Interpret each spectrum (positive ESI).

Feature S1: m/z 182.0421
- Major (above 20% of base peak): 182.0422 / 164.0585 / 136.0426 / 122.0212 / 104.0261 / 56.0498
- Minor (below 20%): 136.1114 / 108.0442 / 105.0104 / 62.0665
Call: Ion formula probably C6H9NNaO4+. This ion alone may not settle the call. Estimated probability 0.83. It comes off at 2.6 min.
Assigned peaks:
m/z 56.0498 C3H6N+
m/z 108.0442 C6H6NO+ (loss of H3NaO3)
m/z 122.0212 C4H5NNaO2+ (loss of C2H4O2)
m/z 182.0422 C6H9NNaO4+ (precursor)

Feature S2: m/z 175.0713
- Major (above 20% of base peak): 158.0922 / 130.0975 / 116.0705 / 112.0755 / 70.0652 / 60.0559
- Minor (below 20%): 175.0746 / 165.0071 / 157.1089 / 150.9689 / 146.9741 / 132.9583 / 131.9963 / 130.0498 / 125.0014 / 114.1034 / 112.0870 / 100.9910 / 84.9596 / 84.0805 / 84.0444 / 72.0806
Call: The ion is C6H11N2O4+. It comes off at 2.4 min.

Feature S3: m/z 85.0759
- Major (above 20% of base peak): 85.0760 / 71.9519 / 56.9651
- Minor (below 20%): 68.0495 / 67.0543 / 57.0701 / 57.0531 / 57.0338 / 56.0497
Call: Ion formula probably C4H9N2+. Possibly formed in the source. It comes off at 2.6 min.

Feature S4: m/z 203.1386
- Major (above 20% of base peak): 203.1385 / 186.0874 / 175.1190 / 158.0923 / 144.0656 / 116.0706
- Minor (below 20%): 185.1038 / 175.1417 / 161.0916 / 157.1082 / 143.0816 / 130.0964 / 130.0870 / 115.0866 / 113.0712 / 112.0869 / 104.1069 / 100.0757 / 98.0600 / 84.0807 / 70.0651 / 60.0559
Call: The ion is C9H19N2O3+. A better scan would help confirm this. It comes off at 2.5 min.

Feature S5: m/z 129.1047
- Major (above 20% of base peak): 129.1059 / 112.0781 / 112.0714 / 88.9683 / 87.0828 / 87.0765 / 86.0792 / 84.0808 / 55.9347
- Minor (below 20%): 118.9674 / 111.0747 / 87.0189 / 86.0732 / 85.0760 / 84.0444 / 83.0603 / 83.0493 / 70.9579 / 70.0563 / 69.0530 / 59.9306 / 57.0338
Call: Mass differences fit NH3 to 112.0781. Formula: undetermined. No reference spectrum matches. It comes off at 2.5 min.

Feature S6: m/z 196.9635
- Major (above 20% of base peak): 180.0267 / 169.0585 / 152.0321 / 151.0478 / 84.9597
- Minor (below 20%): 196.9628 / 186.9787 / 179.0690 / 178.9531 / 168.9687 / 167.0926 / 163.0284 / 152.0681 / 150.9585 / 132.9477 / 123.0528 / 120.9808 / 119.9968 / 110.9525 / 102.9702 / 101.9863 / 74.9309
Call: Reads as inorganic or metal-containing ion. A better scan would help confirm this. Estimated probability 0.78. It comes off at 2.3 min.

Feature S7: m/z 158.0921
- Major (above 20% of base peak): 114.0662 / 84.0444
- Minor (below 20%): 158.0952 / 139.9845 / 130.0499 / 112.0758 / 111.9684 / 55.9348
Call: Ion formula probably C6H12N3O2+. Estimated probability 0.57. It comes off at 2.3 min.
Assigned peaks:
m/z 84.0444 C4H6NO+ (loss of C2H6N2O)
m/z 114.0662 C4H8N3O+ (loss of C2H4O)

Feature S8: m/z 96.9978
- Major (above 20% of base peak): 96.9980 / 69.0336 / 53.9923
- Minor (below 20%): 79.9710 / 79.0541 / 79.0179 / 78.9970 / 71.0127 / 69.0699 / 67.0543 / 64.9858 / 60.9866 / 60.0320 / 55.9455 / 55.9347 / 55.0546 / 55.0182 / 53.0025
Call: Mass differences fit HNCO to 53.9923. Formula: undetermined. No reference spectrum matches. It comes off at 2.5 min.

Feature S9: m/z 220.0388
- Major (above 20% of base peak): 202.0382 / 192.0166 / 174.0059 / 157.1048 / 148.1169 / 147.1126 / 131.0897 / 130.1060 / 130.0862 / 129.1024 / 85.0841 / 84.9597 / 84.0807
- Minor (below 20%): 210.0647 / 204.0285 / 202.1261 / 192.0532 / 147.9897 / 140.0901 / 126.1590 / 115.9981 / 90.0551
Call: Fragments with one fitting formula: 90.0551 C3H8NO2+, 84.0807 C5H10N+. Often a marker: 84.0807 (lysine or pipecolate immonium); isomers are possible. Formula: undetermined. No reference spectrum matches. It comes off at 2.6 min.

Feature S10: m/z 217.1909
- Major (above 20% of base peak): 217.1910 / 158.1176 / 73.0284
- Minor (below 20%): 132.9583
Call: Ion formula probably C11H25N2O2+. Estimated probability 0.55. It comes off at 2.4 min.
Assigned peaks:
m/z 73.0284 C3H5O2+
m/z 158.1176 C8H16NO2+ (loss of C3H9N)
m/z 217.1910 C11H25N2O2+ (precursor)

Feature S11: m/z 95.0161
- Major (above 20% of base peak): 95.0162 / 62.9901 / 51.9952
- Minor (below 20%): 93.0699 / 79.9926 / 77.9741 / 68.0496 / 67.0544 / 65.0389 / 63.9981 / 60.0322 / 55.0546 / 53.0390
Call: The ion is C2H7O2S+. It comes off at 2.6 min.

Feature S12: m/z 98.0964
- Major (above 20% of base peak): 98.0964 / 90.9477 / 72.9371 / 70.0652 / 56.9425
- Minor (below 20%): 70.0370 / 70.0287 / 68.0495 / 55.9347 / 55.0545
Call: The ion is C6H12N+. It comes off at 2.4 min.

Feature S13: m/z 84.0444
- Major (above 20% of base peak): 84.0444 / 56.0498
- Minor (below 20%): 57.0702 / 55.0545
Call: C4H6NO+; most likely C4H5NO as [M+H]+. No structure assigned. Estimated probability 0.79. It comes off at 2.3 min.
Assigned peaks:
m/z 56.0498 C3H6N+ (loss of CO)
m/z 84.0444 C4H6NO+ (precursor)

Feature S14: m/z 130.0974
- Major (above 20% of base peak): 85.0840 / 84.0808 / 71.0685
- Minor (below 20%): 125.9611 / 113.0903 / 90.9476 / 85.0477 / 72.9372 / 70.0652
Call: Ion formula probably C5H12N3O+. Much of the strong signal is not assigned to this ion. It comes off at 2.6 min.

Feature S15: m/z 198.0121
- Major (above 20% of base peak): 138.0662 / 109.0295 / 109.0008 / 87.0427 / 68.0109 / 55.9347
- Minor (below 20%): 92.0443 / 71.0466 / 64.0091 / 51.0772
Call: Ion formula probably C4H5N3NaO5+. This ion alone may not settle the call. It comes off at 2.6 min.

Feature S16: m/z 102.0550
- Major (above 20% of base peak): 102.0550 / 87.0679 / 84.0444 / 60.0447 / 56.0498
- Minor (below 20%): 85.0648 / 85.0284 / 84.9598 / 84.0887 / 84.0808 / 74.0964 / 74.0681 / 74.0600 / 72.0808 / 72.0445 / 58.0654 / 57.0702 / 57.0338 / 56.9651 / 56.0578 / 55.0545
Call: The ion is C4H8NO2+. Estimated probability 1.00. It comes off at 2.3 min.
Candidates, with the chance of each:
23% .gamma.-Amino-.beta.-hydroxybutyric acid, NCC(O)CC(=O)O as [M+H-H2O]+
15% 4-aminooxolan-2-one, NC1COC(=O)C1 as [M+H]+
6% beta-Homoserine, NC(CO)CC(=O)O as [M+H-H2O]+
56% other
Assigned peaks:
m/z 56.0498 C3H6N+ (loss of CH2O2)
m/z 58.0654 C3H8N+ (loss of CO2)
m/z 60.0447 C2H6NO+ (loss of C2H2O)
m/z 72.0445 C3H6NO+ (loss of CH2O)
m/z 74.0600 C3H8NO+ (loss of CO)
m/z 84.0444 C4H6NO+ (loss of H2O)
m/z 85.0284 C4H5O2+ (loss of NH3)
m/z 102.0550 C4H8NO2+ (precursor)

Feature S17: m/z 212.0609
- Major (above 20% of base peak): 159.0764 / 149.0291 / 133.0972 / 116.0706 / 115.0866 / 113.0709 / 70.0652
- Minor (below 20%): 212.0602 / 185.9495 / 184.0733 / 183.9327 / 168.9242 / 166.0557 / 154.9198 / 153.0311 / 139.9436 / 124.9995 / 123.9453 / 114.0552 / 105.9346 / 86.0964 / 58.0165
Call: Formula: undetermined. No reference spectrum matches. It comes off at 2.3 min.

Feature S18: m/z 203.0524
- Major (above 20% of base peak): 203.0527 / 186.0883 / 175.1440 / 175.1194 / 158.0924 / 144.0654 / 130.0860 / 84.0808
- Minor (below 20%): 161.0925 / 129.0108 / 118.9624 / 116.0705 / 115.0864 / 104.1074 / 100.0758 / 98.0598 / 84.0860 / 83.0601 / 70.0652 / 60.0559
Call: Fragments with one fitting formula: 98.0598 C5H8NO+, 83.0601 C4H7N2+. Formula: undetermined. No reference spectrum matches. It comes off at 2.6 min.

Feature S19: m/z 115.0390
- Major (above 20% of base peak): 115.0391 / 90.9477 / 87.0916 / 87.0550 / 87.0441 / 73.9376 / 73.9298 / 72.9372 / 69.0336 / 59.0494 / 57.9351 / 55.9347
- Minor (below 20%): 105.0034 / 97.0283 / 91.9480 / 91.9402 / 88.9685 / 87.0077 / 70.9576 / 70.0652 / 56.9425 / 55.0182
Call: C5H7O3+; most likely C5H6O3 as [M+H]+. No structure assigned. Much of the strong signal is not assigned to this ion. It comes off at 2.5 min.

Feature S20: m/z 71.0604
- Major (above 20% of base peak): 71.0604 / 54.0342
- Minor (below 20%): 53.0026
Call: Tentatively Aminopropionitrile, N#CCCN or a related isomer (C3H6N2, [M+H]+). Likely class: Organonitrogen compounds. Estimated probability 0.51. It comes off at 2.6 min.
Candidates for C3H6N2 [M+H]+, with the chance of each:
47% Aminopropionitrile, N#CCCN
53% other
Assigned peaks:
m/z 54.0342 C3H4N+ (loss of NH3)
m/z 71.0604 C3H7N2+ (precursor)

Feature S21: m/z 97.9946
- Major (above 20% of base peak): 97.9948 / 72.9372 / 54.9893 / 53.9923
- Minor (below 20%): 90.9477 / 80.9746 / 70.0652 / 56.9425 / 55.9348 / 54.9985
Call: Mass differences fit HNCO to 54.9893. Formula: undetermined. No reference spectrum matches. It comes off at 2.3 min.

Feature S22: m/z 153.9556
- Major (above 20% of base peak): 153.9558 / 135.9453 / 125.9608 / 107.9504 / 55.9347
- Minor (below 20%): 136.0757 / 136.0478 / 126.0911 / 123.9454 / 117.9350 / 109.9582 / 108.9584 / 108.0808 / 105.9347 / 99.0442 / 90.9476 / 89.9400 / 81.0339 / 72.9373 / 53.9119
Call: Reads as iron adduct ion (FeC2H5NO2Na+). Estimated probability 0.97. It comes off at 2.4 min.

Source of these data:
Organism or sample type: Homo sapiens
Method: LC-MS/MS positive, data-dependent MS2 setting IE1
Material: serum (reference material SRM 909c)
Title: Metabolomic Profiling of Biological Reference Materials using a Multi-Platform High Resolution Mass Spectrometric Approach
